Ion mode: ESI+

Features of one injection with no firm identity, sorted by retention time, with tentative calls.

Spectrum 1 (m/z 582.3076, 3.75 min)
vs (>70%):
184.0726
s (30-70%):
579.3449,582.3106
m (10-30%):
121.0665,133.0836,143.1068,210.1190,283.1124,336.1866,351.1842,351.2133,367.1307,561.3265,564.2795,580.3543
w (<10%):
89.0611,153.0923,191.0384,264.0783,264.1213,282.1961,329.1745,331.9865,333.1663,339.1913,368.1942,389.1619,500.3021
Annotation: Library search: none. Formula: undetermined. Small ions: 143.1068 C8H15O2+.

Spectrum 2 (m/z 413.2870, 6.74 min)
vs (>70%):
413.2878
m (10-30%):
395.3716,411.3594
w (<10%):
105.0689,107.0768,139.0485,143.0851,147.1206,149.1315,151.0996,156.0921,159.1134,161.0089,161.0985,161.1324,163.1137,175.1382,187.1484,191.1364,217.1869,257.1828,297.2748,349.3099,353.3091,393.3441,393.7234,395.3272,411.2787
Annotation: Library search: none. Formula: undetermined. Small ions: 161.1324 C12H17+, 149.1315 C11H17+, 143.0851 C11H11+.

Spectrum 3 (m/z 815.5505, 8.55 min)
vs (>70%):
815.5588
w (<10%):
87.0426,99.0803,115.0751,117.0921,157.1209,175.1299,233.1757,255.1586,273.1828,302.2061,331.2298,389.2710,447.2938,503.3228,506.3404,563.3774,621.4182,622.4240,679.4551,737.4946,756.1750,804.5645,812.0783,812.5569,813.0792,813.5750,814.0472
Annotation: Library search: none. Formula: undetermined. Small ions: 115.0751 C6H11O2+, 99.0803 C6H11O+.

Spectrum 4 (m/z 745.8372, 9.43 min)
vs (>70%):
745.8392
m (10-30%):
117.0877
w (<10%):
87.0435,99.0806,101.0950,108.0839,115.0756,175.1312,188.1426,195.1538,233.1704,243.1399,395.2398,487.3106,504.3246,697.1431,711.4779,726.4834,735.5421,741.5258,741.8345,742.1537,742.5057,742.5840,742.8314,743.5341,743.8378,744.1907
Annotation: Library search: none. Formula: undetermined. Small ions: 115.0756 C6H11O2+, 99.0806 C6H11O+, 87.0435 C4H7O2+.

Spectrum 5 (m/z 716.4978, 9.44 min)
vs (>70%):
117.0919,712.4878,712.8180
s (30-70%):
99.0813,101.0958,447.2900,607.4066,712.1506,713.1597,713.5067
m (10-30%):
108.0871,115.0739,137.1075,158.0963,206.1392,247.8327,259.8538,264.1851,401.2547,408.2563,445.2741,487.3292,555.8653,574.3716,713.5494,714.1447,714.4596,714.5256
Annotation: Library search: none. Formula: undetermined. Small ions: 158.0963 C11H12N+, 137.1075 C8H13N2+, 101.0958 C6H13O+.

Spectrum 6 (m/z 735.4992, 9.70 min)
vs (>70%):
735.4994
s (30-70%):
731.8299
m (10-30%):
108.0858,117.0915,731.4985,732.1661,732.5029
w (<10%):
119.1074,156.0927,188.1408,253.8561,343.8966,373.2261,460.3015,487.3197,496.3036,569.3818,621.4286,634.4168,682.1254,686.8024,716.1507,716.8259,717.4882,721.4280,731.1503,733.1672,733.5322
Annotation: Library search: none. Formula: undetermined. Precursor loses H2O to 717.4882. Small ions: 117.0915 C6H13O2+.

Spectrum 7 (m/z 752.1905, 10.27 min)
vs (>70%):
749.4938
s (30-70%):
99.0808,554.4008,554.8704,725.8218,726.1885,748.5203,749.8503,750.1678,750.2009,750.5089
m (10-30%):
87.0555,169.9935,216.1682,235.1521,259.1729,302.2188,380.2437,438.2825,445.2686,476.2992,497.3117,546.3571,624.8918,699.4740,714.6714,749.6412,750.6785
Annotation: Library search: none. Formula: undetermined. Small ions: 99.0808 C6H11O+, 87.0555 C3H7N2O+.
